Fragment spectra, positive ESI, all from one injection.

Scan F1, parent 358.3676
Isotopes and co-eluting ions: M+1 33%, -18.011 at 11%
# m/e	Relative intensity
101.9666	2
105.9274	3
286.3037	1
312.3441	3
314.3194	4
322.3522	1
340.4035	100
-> Best ion formula, uncertain: C22H48NO2+. Some main peaks are unassigned, so the spectrum may be mixed. Observed at 74.4 min. Energy setting: 35.

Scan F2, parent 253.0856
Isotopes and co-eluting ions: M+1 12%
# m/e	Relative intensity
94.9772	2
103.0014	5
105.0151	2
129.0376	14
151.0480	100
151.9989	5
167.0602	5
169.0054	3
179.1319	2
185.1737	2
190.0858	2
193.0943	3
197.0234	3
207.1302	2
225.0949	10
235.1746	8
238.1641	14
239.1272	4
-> Best ion formula, uncertain: C16H13O3+. A better scan would help confirm this. Some main peaks are unassigned, so the spectrum may be mixed. Observed at 74.4 min. Energy setting: 35.

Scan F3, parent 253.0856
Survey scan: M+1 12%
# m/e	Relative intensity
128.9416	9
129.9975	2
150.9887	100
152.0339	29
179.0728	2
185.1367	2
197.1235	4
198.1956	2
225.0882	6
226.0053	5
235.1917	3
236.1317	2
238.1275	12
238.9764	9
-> Best ion formula, uncertain: C16H13O3+. A better scan would help confirm this. Observed at 74.4 min. Energy setting: 35.

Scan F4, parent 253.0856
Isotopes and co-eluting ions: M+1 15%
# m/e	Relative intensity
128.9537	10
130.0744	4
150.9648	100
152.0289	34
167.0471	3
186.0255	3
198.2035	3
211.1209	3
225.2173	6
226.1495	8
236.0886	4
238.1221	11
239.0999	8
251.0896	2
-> Best ion formula, uncertain: C16H13O3+. A better scan would help confirm this. Observed at 74.4 min. Energy setting: 35.

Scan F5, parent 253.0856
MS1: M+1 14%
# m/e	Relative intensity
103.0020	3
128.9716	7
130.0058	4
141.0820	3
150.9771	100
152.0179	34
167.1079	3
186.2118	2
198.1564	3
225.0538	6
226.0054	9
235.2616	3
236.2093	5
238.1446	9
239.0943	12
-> Best ion formula, uncertain: C16H13O3+. A better scan would help confirm this. Observed at 74.5 min. Energy setting: 35.

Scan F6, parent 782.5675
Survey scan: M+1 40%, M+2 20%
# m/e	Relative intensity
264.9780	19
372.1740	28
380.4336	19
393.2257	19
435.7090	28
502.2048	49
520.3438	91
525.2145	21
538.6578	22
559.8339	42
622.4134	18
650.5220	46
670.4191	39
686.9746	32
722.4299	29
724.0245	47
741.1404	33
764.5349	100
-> Best ion formula, uncertain: C44H81NO8P+. A better scan would help confirm this. Some main peaks are unassigned, so the spectrum may be mixed. Observed at 74.6 min. Energy setting: 35.

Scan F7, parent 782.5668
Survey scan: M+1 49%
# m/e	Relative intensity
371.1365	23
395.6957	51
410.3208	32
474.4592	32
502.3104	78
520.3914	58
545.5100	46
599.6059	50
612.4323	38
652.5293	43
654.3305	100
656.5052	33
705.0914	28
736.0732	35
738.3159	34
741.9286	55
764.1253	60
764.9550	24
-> Best ion formula, uncertain: C44H81NO8P+. A better scan would help confirm this. Some main peaks are unassigned, so the spectrum may be mixed. Observed at 74.6 min. Energy setting: 35.

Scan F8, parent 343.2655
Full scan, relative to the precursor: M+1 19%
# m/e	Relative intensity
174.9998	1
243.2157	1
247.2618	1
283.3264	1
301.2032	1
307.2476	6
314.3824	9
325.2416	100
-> Best ion formula, uncertain: C20H39O2S+. A better scan would help confirm this. Some main peaks are unassigned, so the spectrum may be mixed. Observed at 74.7 min. Energy setting: 35.

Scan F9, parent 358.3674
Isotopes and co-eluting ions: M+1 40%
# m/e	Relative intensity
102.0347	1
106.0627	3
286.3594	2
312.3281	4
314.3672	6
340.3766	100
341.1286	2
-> Best ion formula, uncertain: C22H48NO2+. Some main peaks are unassigned, so the spectrum may be mixed. Observed at 74.7 min. Energy setting: 35.

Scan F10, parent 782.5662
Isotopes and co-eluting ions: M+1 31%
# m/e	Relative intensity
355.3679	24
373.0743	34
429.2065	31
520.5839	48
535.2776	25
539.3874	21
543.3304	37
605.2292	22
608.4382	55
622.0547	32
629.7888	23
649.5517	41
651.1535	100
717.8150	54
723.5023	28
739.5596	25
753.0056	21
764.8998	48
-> Best ion formula, uncertain: C44H81NO8P+. A better scan would help confirm this. Some main peaks are unassigned, so the spectrum may be mixed. Observed at 74.7 min. Energy setting: 35.

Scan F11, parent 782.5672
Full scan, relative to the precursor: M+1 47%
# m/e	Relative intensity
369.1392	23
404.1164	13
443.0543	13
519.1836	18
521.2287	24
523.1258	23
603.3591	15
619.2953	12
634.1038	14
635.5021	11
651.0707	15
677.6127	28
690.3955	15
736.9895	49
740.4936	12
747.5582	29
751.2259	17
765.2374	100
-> Best ion formula, uncertain: C44H81NO8P+. A better scan would help confirm this. Some main peaks are unassigned, so the spectrum may be mixed. Observed at 74.9 min. Energy setting: 35.

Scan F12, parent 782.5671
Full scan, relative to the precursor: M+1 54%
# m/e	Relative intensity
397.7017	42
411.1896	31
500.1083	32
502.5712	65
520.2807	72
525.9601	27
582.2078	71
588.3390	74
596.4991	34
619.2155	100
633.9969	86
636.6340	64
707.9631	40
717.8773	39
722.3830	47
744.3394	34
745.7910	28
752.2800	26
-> Best ion formula, uncertain: C44H81NO8P+. A better scan would help confirm this. Some main peaks are unassigned, so the spectrum may be mixed. Observed at 75.0 min. Energy setting: 35.

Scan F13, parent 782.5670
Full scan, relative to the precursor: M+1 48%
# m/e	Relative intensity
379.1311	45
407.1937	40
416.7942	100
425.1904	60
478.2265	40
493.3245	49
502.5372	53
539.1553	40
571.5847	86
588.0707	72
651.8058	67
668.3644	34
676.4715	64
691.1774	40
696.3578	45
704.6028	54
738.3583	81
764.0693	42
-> Best ion formula, uncertain: C44H81NO8P+. A better scan would help confirm this. Some main peaks are unassigned, so the spectrum may be mixed. Observed at 75.0 min. Energy setting: 35.

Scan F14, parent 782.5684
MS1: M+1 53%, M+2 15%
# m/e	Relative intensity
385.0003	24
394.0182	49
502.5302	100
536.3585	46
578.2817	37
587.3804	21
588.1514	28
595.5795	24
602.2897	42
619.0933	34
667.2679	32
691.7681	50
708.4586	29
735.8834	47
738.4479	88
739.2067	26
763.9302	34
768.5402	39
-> Best ion formula, uncertain: C44H81NO8P+. A better scan would help confirm this. Some main peaks are unassigned, so the spectrum may be mixed. Observed at 75.1 min. Energy setting: 35.

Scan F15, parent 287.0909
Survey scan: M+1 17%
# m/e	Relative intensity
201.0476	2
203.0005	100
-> Best ion formula, uncertain: C16H15O5+. A better scan would help confirm this. Some main peaks are unassigned, so the spectrum may be mixed. Observed at 75.2 min. Energy setting: 35.

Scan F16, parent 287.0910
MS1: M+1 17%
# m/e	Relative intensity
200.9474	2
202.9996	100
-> Best ion formula, uncertain: C16H15O5+. A better scan would help confirm this. Some main peaks are unassigned, so the spectrum may be mixed. Observed at 75.2 min. Energy setting: 35.

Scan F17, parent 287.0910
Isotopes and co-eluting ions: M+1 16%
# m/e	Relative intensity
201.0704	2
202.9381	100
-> Best ion formula, uncertain: C16H15O5+. A better scan would help confirm this. Some main peaks are unassigned, so the spectrum may be mixed. Observed at 75.2 min. Energy setting: 35.

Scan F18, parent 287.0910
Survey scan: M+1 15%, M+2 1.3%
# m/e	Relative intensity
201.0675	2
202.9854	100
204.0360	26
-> Best ion formula, uncertain: C16H15O5+. A better scan would help confirm this. Some main peaks are unassigned, so the spectrum may be mixed. Observed at 75.3 min. Energy setting: 35.

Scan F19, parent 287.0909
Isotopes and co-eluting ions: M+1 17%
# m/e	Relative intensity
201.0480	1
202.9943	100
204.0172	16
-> Best ion formula, uncertain: C16H15O5+. A better scan would help confirm this. Some main peaks are unassigned, so the spectrum may be mixed. Observed at 75.3 min. Energy setting: 35.

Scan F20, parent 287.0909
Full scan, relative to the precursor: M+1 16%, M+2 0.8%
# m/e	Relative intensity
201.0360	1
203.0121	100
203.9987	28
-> Best ion formula, uncertain: C16H15O5+. Class: Coumarins and derivatives. A better scan would help confirm this. Observed at 75.3 min. Energy setting: 35.
Ranked candidates for C16H14O5 [M+H]+: Oxypeucedanin, CC1(C)OC1COc1c2ccoc2cc2oc(=O)ccc12, p=0.21 | Heraclenin, CC1(C)OC1COc1c2occc2cc2ccc(=O)oc12, p=0.04 | none of these, p=0.75

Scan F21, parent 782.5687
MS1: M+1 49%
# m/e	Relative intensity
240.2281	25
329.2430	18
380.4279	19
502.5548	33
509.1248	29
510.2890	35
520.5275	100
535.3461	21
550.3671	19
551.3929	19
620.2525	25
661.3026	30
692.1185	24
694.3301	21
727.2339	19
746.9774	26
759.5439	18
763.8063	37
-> Best ion formula, uncertain: C44H81NO8P+. Some main peaks are unassigned, so the spectrum may be mixed. Observed at 75.4 min. Energy setting: 35.

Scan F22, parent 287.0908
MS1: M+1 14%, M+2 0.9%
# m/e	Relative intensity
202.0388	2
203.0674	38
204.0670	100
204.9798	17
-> Best ion formula, uncertain: C16H15O5+. A better scan would help confirm this. Some main peaks are unassigned, so the spectrum may be mixed. Observed at 75.5 min. Energy setting: 35.

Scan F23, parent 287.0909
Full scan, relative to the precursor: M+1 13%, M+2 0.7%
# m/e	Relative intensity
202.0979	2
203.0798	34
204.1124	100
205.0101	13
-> Best ion formula, uncertain: C16H15O5+. A better scan would help confirm this. Some main peaks are unassigned, so the spectrum may be mixed. Observed at 75.5 min. Energy setting: 35.

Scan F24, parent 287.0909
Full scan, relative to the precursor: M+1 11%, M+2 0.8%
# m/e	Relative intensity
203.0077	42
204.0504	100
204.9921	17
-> Best ion formula, uncertain: C16H15O5+. A better scan would help confirm this. Some main peaks are unassigned, so the spectrum may be mixed. Observed at 75.5 min. Energy setting: 35.

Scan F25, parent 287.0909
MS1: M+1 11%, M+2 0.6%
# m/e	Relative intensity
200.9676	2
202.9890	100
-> Best ion formula, uncertain: C16H15O5+. A better scan would help confirm this. Some main peaks are unassigned, so the spectrum may be mixed. Observed at 75.6 min. Energy setting: 35.

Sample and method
Listed for the study as a whole: Petroselinum crispum, blank sample
Acquired on: LTQ-FT (Thermo Fisher Scientific)
Run details: treatment: greenhouse grown, 15N labeled; organism: Petroselinum crispum; tissue: shoot; cultivar: Paramount
Dataset: LC-MS analysis of parsley
Repository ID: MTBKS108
